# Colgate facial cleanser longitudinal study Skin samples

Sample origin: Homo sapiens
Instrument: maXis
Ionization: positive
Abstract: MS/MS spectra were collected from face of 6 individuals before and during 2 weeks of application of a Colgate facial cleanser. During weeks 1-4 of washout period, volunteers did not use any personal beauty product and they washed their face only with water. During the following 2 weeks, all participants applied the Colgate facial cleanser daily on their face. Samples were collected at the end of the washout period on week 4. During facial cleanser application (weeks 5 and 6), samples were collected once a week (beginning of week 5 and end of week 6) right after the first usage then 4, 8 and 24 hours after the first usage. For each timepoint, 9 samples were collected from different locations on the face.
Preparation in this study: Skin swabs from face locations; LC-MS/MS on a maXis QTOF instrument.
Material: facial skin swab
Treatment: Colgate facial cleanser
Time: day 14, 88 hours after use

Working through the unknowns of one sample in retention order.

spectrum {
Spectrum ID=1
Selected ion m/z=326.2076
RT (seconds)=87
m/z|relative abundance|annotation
126.053|3.6|
174.991|6.3|
183.149|4.0|C10H19N2O+
183.211|3.2|C13H27+
185.154|3.9|C11H21O2+
191.146|4.2|
198.106|4.7|
211.143|58.3|C11H19N2O2+
213.121|74.5|
214.120|11.2|
215.134|3.3|
229.111|9.2|
251.010|3.7|
267.262|3.3|
285.281|6.4|
326.205|100.0|precursor
}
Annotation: C16H28N3O4+; most likely C16H27N3O4 as [M+H]+. No structure assigned. (p = 0.93).
Candidates for C16H27N3O4 [M+H]+, with the chance of each: 35% Ile-Pro-Pro, CCC(C)C(N)C(=O)N1CCCC1C(=O)N1CCCC1C(=O)O | 33% Leu-Pro-Pro, CC(C)CC(N)C(=O)N1CCCC1C(=O)N1CCCC1C(=O)O | 32% not listed

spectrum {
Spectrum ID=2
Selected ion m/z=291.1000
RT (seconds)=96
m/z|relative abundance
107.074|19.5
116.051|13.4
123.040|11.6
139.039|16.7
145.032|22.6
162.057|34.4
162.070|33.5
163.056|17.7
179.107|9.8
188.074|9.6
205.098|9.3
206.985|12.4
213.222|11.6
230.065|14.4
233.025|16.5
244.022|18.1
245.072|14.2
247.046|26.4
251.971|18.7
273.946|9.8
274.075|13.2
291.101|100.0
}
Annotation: Ion formula probably C11H19N2O5S+.

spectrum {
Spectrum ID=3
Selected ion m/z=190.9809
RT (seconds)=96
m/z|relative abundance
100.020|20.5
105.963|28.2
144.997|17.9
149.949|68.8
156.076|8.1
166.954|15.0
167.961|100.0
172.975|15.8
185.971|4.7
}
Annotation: Likely inorganic or metal-containing ion. (p = 0.80)

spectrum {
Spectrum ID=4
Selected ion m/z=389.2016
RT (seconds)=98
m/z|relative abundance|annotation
86.092|32.3|
129.070|42.8|C10H9+
132.102|90.2|C6H14NO2+
147.076|46.7|C5H11N2O3+
149.025|37.9|
212.097|29.1|
213.100|27.4|
231.102|24.6|C14H15O3+
240.100|44.6|
241.085|27.4|
241.178|23.9|C14H25O3+
243.130|28.8|C6H19N4O6+
258.117|27.0|
260.194|26.3|
309.151|38.6|
323.132|27.4|C14H19N4O5+
346.904|24.9|
365.014|25.3|
371.182|77.5|
372.179|48.1|C16H26N3O7+
373.185|35.1|
389.204|100.0|precursor
}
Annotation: Ion formula probably C16H29N4O7+. (p = 0.60)

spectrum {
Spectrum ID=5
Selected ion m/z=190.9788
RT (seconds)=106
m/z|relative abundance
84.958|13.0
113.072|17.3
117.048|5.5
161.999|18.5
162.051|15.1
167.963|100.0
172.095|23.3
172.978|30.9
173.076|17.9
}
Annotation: Likely inorganic or metal-containing ion. A better scan would help confirm this. (p = 0.76)

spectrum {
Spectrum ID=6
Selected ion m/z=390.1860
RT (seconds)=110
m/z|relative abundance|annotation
132.103|100.0|
147.067|9.6|
148.070|10.9|
149.018|10.8|C3H5N2O5+
167.084|14.8|C13H11+
197.132|15.4|C15H17+
213.085|16.5|C9H13N2O4+
226.118|7.7|C10H16N3O3+
229.157|8.4|
231.094|30.6|
241.082|50.0|C10H13N2O5+
241.191|10.3|C13H25N2O2+
242.082|9.9|C14H12NO3+
243.133|30.6|C11H19N2O4+
259.092|72.4|C10H15N2O6+
261.147|20.0|
274.119|8.5|C14H16N3O3+
354.162|40.1|
355.172|15.7|
372.177|90.2|C16H26N3O7+
373.185|21.3|
390.187|81.3|precursor
}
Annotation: Ion formula probably C16H28N3O8+. (p = 0.60).
Candidates for C16H27N3O8 [M+H]+, with the chance of each: 20% Glu-Glu-Leu, CC(C)CC(NC(=O)C(CCC(=O)O)NC(=O)C(N)CCC(=O)O)C(=O)O | 15% Glu-Glu-Ile, CCC(C)C(NC(=O)C(CCC(=O)O)NC(=O)C(N)CCC(=O)O)C(=O)O | 65% not listed

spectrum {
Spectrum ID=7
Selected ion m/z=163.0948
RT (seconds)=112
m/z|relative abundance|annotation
144.103|11.1|
145.085|100.0|C7H13O3+
145.117|22.6|
163.098|15.5|
}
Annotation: Ion formula probably C7H15O4+. A better scan would help confirm this. (p = 0.73).
Candidates for C7H14O4 [M+H]+, with the chance of each: 10% 1-butyrylglycerol, CCCC(=O)OCC(O)CO | 90% not listed

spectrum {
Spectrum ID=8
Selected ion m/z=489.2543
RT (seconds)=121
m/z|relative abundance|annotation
148.061|20.8|C5H10NO4+
197.129|17.1|C10H17N2O2+
198.133|4.9|
213.081|5.1|
215.141|34.5|
216.144|9.3|
222.974|7.2|
225.128|6.1|C16H17O+
229.120|5.8|C10H17N2O4+
243.132|25.4|
247.064|4.9|
247.128|52.5|C10H19N2O5+
248.130|10.9|
296.199|5.3|C20H26NO+
324.188|10.5|
332.086|4.9|
342.195|8.5|
343.218|6.8|C12H31N4O7+
361.223|6.8|
455.270|4.8|
471.242|12.0|C21H35N4O8+
489.258|100.0|precursor
}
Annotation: Ion formula probably C21H37N4O9+. (p = 0.67)

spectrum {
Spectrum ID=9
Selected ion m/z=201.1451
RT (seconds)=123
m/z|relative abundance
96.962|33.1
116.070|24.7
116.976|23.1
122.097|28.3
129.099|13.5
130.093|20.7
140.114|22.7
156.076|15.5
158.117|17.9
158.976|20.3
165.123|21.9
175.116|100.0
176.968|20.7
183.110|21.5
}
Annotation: Mass differences fit 2 H2O to 165.123. No confident formula. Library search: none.

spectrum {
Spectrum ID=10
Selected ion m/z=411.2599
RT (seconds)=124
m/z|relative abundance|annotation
213.125|100.0|C10H17N2O3+
214.134|12.3|C13H16N3+
411.259|11.5|precursor
}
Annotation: [M+H]+ of C20H34N4O5; probably CC(C)C(N)C(=O)NC(C(=O)N1CCCC1C(=O)N1CCCC1C(=O)O)C(C)C or a near isomer. (p = 0.71).
Candidates for C20H34N4O5 [M+H]+, with the chance of each: 71% CC(C)C(N)C(=O)NC(C(=O)N1CCCC1C(=O)N1CCCC1C(=O)O)C(C)C | 3% CC(C)C(N)C(=O)N1CCCC1C(=O)OC(=O)C1CCCN1C(=O)C(N)C(C)C | 26% not listed

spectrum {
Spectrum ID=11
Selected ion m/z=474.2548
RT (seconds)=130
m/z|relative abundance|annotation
132.106|6.9|
169.097|15.5|C8H13N2O2+
197.089|8.2|
214.072|7.6|
214.118|10.3|C9H16N3O3+
216.097|9.5|C8H14N3O4+
226.086|10.8|C14H12NO2+
240.123|7.3|
243.129|28.1|C6H19N4O6+
244.085|10.7|C16H10N3+
261.144|33.5|C11H21N2O5+
271.127|6.5|
298.136|6.1|C8H20N5O7+
299.125|6.4|
315.050|8.9|
326.136|16.6|
339.159|7.1|
343.156|28.8|
344.158|7.6|
412.224|11.5|
457.217|10.1|
474.259|100.0|precursor
}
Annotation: Ion formula probably C20H36N5O8+. (p = 0.58)

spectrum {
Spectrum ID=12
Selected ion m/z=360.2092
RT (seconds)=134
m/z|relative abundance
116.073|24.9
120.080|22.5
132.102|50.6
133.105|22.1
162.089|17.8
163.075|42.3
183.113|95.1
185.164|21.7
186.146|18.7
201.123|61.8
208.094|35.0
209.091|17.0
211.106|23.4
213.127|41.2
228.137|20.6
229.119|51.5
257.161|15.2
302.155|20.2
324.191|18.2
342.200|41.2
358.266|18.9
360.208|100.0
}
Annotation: Mass differences fit H2O to 342.200. Ranked ion formulas (unconfirmed): C16H30N3O6+, score 0.16. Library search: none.

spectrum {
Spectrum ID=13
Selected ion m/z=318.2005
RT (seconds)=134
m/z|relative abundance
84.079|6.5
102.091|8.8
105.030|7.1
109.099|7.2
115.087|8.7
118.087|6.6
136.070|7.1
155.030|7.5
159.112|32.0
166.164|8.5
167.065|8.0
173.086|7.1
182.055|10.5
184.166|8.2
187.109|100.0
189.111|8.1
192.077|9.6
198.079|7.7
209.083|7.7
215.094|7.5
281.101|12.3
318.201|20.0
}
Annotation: By mass alone: 115.087 C5H11N2O+. Ranked ion formulas (unconfirmed): C14H28N3O5+, score 0.14. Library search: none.

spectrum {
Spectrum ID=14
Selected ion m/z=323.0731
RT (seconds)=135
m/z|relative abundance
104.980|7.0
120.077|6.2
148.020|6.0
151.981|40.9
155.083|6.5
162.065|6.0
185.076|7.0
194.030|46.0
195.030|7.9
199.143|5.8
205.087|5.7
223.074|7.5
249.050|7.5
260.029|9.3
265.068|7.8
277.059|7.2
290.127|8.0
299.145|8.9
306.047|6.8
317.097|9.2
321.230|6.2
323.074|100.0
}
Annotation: Mass differences fit NH3 to 306.047, C5H7NO3 to 194.030. Ranked ion formulas (unconfirmed): C9H16N4O7P+, score 0.26. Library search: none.

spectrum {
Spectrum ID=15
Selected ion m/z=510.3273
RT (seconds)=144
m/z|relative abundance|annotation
171.148|6.0|C9H19N2O+
199.143|10.8|C10H19N2O2+
213.123|100.0|C10H17N2O3+
214.126|11.4|
312.191|7.5|C15H26N3O4+
510.328|20.3|precursor
}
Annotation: [M+H]+ of C25H43N5O6; probably CC(C)C(N)C(=O)NC(C(=O)NC(C(=O)N1CCCC1C(=O)N1CCCC1C(=O)O)C(C)C)C(C)C or a near isomer. Likely class: Polypeptides. (p = 0.78).
Candidates for C25H43N5O6 [M+H]+, with the chance of each: 78% CC(C)C(N)C(=O)NC(C(=O)NC(C(=O)N1CCCC1C(=O)N1CCCC1C(=O)O)C(C)C)C(C)C | 22% not listed

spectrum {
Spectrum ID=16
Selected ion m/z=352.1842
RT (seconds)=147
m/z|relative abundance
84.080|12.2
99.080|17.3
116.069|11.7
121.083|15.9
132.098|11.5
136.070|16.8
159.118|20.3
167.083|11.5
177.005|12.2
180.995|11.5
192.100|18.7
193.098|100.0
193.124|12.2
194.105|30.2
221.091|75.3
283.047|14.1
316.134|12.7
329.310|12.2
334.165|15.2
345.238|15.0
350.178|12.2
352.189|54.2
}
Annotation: By mass alone: 159.118 C12H15+, 84.080 C5H10N+. No confident formula. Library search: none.

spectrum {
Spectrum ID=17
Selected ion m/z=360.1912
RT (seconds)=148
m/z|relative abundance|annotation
100.049|6.9|C3H6N3O+
118.086|5.6|C5H12NO2+
197.118|8.1|C11H17O3+
198.115|6.0|
199.096|8.5|C10H15O4+
201.126|5.8|
213.090|7.3|C14H13O2+
213.122|50.2|C10H17N2O3+
217.132|22.4|C13H17N2O+
221.024|6.6|
228.132|5.5|
236.998|5.6|
243.128|9.7|
245.129|55.5|C14H17N2O2+
246.125|11.7|
247.156|9.0|
263.144|6.4|
269.015|8.6|
279.133|7.7|C14H19N2O4+
304.810|5.7|
353.173|6.0|
360.189|100.0|precursor
}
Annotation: Ion formula probably C19H26N3O4+. (p = 0.58).
Candidates for C19H25N3O4 [M+H]+, with the chance of each: 29% Phe-Pro-Pro, NC(Cc1ccccc1)C(=O)N1CCCC1C(=O)N1CCCC1C(=O)O | 8% Pro-Phe-Pro, O=C(NC(Cc1ccccc1)C(=O)N1CCCC1C(=O)O)C1CCCN1 | 63% not listed

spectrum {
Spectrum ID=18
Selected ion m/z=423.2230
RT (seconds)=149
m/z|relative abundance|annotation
136.076|24.8|C8H10NO+
181.095|20.0|
242.145|8.6|
243.132|6.0|C11H19N2O4+
260.159|14.1|C11H22N3O4+
275.099|7.2|C9H15N4O6+
292.127|100.0|C14H18N3O4+
293.129|13.1|
389.162|4.2|
405.209|7.0|C20H29N4O5+
406.200|13.5|C20H28N3O6+
423.223|63.8|precursor
}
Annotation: Ion formula probably C20H31N4O6+. (p = 0.84).
Candidates for C20H30N4O6 [M+H]+, with the chance of each: 12% Tyr-Gln-Ile, CCC(C)C(NC(=O)C(CCC(N)=O)NC(=O)C(N)Cc1ccc(O)cc1)C(=O)O | 11% Tyr-Gln-Leu, CC(C)CC(NC(=O)C(CCC(N)=O)NC(=O)C(N)Cc1ccc(O)cc1)C(=O)O | 3% CC(C)CC(NC(=O)C(CCC(N)=O)NC(=O)C(N)Cc1ccccc1O)C(=O)O (in silico) | 74% not listed

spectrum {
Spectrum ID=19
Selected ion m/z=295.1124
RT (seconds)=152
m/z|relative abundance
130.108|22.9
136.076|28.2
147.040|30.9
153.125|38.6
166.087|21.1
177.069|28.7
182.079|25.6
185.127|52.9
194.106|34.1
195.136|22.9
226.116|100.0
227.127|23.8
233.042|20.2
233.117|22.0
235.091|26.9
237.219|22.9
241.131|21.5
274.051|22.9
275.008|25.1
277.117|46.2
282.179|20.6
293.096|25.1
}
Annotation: Mass differences fit C2H4O2 to 235.091. By mass alone: 136.076 C8H10NO+. No confident formula. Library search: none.

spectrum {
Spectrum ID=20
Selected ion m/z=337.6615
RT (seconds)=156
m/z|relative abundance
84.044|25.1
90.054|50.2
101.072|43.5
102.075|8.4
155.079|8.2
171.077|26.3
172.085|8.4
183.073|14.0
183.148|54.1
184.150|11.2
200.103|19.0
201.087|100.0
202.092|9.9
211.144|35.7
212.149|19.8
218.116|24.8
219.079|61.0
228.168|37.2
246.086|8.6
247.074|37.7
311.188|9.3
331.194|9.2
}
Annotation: By mass alone: 101.072 C4H9N2O+, 90.054 C3H8NO2+, 84.044 C4H6NO+. No confident formula. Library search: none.

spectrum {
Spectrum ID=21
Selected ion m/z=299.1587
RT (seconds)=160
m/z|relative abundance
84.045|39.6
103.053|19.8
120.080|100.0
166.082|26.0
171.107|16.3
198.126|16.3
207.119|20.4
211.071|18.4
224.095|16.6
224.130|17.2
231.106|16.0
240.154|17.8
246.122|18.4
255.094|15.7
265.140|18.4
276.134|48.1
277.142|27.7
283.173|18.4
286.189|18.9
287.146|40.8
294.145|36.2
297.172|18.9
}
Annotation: By mass alone: 120.080 C8H10N+, 84.045 C4H6NO+. No confident formula. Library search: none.

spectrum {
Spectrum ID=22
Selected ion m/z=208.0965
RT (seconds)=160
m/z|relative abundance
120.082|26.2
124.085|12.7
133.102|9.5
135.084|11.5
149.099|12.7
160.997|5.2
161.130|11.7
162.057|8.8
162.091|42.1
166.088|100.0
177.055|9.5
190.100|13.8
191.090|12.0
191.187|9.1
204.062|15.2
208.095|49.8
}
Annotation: Ion formula probably C11H14NO3+. This spectrum alone may not be enough to confirm it.
